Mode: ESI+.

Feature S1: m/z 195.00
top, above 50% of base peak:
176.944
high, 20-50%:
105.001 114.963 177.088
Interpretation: Likely inorganic or metal-containing ion. This scan alone may not settle the call. (p = 0.78). Elutes at 113 s.

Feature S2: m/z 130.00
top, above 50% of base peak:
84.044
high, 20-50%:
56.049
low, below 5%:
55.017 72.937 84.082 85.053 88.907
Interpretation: Likely inorganic or metal-containing ion. This scan alone may not settle the call. (p = 0.78). Elutes at 113 s.

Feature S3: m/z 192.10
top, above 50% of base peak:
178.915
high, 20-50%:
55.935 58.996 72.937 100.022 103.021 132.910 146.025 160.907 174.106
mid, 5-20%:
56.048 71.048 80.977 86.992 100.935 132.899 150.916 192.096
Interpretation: Likely inorganic or metal-containing ion. This scan alone may not settle the call. (p = 0.78). Elutes at 112 s.

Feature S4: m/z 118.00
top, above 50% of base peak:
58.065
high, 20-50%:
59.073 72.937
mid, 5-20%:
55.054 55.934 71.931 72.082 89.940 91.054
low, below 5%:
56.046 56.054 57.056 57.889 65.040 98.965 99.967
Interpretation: Likely inorganic or metal-containing ion. This scan alone may not settle the call. (p = 0.78). Elutes at 113 s.

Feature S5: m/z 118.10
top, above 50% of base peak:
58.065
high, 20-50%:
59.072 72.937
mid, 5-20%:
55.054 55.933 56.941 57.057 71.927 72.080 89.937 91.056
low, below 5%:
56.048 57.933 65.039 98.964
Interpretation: No confident formula. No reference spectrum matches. Elutes at 112 s.

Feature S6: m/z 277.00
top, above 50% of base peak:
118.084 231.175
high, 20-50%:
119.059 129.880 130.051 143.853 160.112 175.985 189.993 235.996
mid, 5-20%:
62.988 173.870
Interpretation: Likely inorganic or metal-containing ion. This scan alone may not settle the call. (p = 0.78). Elutes at 113 s.

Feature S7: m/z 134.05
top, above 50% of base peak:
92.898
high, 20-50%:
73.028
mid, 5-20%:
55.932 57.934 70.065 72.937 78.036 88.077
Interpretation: Likely inorganic or metal-containing ion. This scan alone may not settle the call. (p = 0.78). Elutes at 112 s.

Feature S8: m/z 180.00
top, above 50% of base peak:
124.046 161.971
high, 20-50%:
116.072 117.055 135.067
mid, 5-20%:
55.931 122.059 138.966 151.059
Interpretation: Likely inorganic or metal-containing ion. This scan alone may not settle the call. (p = 0.78). Elutes at 113 s.

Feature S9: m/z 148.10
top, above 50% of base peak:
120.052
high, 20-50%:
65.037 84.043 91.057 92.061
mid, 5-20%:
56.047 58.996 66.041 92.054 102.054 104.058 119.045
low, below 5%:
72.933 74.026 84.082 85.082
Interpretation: Likely inorganic or metal-containing ion. This scan alone may not settle the call. (p = 0.78). Elutes at 112 s.

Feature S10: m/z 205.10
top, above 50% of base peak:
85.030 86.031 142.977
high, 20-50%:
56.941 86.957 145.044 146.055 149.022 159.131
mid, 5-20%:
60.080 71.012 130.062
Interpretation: Likely inorganic or metal-containing ion. This scan alone may not settle the call. (p = 0.78) The spectrum may be mixed. Elutes at 113 s.

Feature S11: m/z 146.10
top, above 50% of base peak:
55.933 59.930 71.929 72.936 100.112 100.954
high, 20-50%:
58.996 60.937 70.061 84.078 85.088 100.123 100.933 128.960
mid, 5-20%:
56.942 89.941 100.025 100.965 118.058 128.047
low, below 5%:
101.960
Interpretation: Likely inorganic or metal-containing ion. This scan alone may not settle the call. (p = 0.78). Elutes at 113 s.

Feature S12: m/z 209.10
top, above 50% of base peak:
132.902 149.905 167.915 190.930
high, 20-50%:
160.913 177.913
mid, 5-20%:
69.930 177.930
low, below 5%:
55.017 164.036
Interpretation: Likely inorganic or metal-containing ion. (p = 0.80). Elutes at 114 s.

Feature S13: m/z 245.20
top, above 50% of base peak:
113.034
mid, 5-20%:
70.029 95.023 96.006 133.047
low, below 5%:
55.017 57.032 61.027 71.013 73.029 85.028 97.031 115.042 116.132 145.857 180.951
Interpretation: Likely inorganic or metal-containing ion. This scan alone may not settle the call. (p = 0.78). Elutes at 114 s.

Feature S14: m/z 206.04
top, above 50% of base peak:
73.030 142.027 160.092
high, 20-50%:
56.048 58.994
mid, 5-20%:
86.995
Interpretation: Likely inorganic or metal-containing ion. This scan alone may not settle the call. (p = 0.78). Elutes at 112 s.

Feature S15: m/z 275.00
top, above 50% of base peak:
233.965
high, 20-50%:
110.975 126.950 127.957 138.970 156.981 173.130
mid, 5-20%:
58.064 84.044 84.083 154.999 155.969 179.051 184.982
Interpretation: Likely inorganic or metal-containing ion. This scan alone may not settle the call. (p = 0.78). Elutes at 114 s.

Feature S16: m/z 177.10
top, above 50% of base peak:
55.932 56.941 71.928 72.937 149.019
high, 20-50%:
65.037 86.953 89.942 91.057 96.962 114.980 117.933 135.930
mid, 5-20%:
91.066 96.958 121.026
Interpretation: Likely inorganic or metal-containing ion. (p = 0.80). Elutes at 113 s.

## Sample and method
Organism or sample type: Mus musculus
Instrument: ABI Sciex 5600 TripleTOF
Preparation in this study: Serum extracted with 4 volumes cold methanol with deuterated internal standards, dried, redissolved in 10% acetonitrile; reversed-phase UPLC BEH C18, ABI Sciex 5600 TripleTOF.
Material: serum
Treatment: none (chow diet)
Genotype: wild type
This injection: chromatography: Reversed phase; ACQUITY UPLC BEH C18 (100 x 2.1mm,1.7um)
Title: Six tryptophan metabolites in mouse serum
